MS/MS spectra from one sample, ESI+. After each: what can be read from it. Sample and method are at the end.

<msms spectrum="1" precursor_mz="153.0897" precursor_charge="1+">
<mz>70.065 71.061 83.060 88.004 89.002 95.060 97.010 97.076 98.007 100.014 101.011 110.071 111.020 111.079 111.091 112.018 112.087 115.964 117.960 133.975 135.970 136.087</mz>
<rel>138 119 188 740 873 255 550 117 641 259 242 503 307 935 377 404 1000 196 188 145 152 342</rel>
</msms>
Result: Losses from the precursor: C2H2O to 111.079. By mass alone: 136.087 C7H10N3+, 111.091 C6H11N2+, 97.076 C5H9N2+, 95.060 C5H7N2+, 83.060 C4H7N2+. No formula scored well. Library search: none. Elutes at 406 s.

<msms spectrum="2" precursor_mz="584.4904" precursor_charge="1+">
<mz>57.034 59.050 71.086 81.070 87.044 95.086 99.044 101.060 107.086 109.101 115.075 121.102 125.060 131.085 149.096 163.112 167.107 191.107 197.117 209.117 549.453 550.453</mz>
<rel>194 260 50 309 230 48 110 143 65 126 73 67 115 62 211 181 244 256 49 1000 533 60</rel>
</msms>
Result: Losses from the precursor: H2O + NH3 to 549.453. Formula candidates: C34H66NO6+ (97% of fragment height). Top candidate: [M+NH4]+ of C34H62O6. Under C34H66NO6+: main product ions: 549.453 C34H61O5+, 209.117 C12H17O3+, 197.117 C11H17O3+, 191.107 C12H15O2+, 167.107 C10H15O2+, 163.112 C11H15O+, 149.096 C10H13O+, 131.085 C10H11+, 125.060 C7H9O2+, 115.075 C6H11O2+, 109.101 C8H13+, 107.086 C8H11+, 101.060 C5H9O2+, 99.044 C5H7O2+, 95.086 C7H11+, 87.044 C4H7O2+, 81.070 C6H9+, 71.086 C5H11+, 59.050 C3H7O+, 57.034 C3H5O+. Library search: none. Elutes at 413 s.

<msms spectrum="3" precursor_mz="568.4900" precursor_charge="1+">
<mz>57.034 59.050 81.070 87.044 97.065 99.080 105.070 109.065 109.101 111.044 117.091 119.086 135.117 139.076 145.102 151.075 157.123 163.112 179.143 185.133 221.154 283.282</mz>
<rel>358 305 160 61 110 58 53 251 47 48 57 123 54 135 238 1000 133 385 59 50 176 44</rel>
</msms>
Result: By mass alone: 163.112 C11H15O+, 157.123 C9H17O2+, 145.102 C11H13+, 135.117 C10H15+, 119.086 C9H11+, 105.070 C8H9+, 97.065 C6H9O+, 87.044 C4H7O2+, 81.070 C6H9+, 59.050 C3H7O+, 57.034 C3H5O+. Formula candidates: C34H66NO5+ (100% of fragment height). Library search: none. Elutes at 408 s.

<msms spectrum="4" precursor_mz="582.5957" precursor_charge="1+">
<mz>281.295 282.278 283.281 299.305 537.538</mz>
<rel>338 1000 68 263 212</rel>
<ion>"C18H37N2+" "C18H36NO+" "" "C18H39N2O+" "C34H69N2O2+"</ion>
</msms>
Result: Likely N-[2-(hexadecanoylamino)ethyl]octadecanamide, CCCCCCCCCCCCCCCCCC(=O)NCCNC(=O)CCCCCCCCCCCCCCC or a close isomer (C36H72N2O2, [M+NH4]+). Elutes at 420 s.
Structure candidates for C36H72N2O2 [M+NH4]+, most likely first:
- N-[2-(hexadecanoylamino)ethyl]octadecanamide, CCCCCCCCCCCCCCCCCC(=O)NCCNC(=O)CCCCCCCCCCCCCCC: 0.70
- none of these: 0.30

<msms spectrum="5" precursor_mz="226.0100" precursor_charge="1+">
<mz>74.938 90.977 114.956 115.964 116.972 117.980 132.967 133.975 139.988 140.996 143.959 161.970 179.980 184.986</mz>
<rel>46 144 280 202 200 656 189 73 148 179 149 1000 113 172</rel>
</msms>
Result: Reads as inorganic or metal-containing ion. Elutes at 413 s.

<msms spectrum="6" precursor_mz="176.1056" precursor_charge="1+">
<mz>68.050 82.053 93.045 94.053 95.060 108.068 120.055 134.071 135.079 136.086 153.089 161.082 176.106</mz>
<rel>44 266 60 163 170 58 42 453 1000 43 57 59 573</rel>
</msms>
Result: Ion formula probably C9H15NNaO+. This ion alone may not settle the call. Elutes at 406 s.

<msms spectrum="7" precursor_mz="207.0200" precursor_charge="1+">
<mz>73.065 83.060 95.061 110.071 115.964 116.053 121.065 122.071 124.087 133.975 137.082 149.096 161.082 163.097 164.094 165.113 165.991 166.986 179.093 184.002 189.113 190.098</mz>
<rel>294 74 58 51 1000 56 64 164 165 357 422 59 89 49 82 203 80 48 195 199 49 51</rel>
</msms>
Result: No formula scored well. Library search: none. Elutes at 406 s.

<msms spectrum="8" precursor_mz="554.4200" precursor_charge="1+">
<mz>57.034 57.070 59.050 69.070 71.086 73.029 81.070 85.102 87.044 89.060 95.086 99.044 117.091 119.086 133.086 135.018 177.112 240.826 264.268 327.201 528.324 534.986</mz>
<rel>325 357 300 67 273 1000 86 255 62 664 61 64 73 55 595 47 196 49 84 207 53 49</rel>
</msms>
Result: By mass alone: 119.086 C9H11+, 95.086 C7H11+, 89.060 C4H9O2+, 87.044 C4H7O2+, 85.102 C6H13+, 81.070 C6H9+, 73.029 C3H5O2+, 71.086 C5H11+, 69.070 C5H9+, 59.050 C3H7O+, 57.070 C4H9+, 57.034 C3H5O+. No formula scored well. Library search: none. Elutes at 419 s.

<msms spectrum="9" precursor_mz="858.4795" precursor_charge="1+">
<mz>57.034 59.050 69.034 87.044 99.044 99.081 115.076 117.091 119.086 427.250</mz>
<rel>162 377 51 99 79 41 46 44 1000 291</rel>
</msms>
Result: By mass alone: 119.086 C9H11+, 87.044 C4H7O2+, 69.034 C4H5O+, 59.050 C3H7O+, 57.034 C3H5O+. No formula scored well. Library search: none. Elutes at 419 s.

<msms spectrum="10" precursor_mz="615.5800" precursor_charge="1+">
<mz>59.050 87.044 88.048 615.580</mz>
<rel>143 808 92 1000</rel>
<ion>"C3H7O+" "C4H7O2+" "" "C38H76N2NaO2+ precursor"</ion>
</msms>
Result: Tentatively CCCCCCCCCCCCCCCCCC(=O)NCCNC(=O)CCCCCCCCCCCCCCCCC or a related isomer (C38H76N2O2, [M+Na]+). Class: Fatty Acyls. This ion alone may not settle the call. Elutes at 417 s.

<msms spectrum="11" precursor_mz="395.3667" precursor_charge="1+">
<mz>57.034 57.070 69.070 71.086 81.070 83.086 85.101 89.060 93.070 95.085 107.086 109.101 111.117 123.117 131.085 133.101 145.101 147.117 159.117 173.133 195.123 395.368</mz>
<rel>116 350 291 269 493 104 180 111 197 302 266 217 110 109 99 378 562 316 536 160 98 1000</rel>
<ion>"" "C4H9+" "C5H9+" "C5H11+" "C6H9+" "C6H11+" "C6H13+" "" "C7H9+" "C7H11+" "C8H11+" "C8H13+" "C8H15+" "C9H15+" "C10H11+" "" "C11H13+" "C11H15+" "C12H15+" "C13H17+" "" "C29H47+ precursor"</ion>
</msms>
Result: C29H47+; most likely C29H50O2 as [M+H-2H2O]+. No structure assigned. Class: Steroids and steroid derivatives. Elutes at 413 s.

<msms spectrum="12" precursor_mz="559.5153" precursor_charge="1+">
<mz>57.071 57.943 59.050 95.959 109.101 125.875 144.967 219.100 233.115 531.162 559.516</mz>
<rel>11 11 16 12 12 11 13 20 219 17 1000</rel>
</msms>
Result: Ion formula C34H68N2NaO2+; adduct and structure open. This ion alone may not settle the call. Elutes at 414 s.

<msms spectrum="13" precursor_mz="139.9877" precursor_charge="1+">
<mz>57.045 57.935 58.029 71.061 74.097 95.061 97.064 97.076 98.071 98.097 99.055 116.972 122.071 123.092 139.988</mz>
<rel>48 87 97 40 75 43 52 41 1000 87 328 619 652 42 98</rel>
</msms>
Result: Reads as inorganic or metal-containing ion. A better scan would help confirm this. Elutes at 418 s.

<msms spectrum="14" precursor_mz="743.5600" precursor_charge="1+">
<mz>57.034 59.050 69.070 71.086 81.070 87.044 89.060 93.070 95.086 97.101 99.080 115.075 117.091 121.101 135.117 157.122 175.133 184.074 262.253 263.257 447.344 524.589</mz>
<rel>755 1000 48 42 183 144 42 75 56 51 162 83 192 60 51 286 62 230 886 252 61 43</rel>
<ion>"C3H5O+" "C3H7O+" "C5H9+" "C5H11+" "C6H9+" "C4H7O2+" "" "C7H9+" "C7H11+" "C7H13+" "C6H11O+" "C6H11O2+" "C6H13O2+" "" "C10H15+" "C9H17O2+" "C9H19O3+" "C9H12O4+•" "" "" "" ""</ion>
</msms>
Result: C40H80NaO10+; most likely C20H40O5 as [2M+Na]+. No structure assigned. This ion alone may not settle the call. Elutes at 409 s.

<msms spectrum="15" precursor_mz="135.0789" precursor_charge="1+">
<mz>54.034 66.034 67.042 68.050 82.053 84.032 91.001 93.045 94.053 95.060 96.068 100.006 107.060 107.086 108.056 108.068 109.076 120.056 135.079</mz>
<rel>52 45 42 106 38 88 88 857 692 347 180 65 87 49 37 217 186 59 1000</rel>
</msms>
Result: Losses from the precursor: HCN to 108.068. By mass alone: 107.086 C8H11+, 107.060 C6H7N2+, 95.060 C5H7N2+, 93.045 C5H5N2+, 68.050 C4H6N+, 66.034 C4H4N+. No formula scored well. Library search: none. Elutes at 407 s.

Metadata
Source: Homo sapiens
MS platform: Q Exactive
This injection: extract: ethanol-water (9:1); method: C18 positive ESI, Q Exactive; clinical group: healthy; material: anal region
Project: Amerindians UrbanizationGradient
Tags: feces, urine, skin, urban
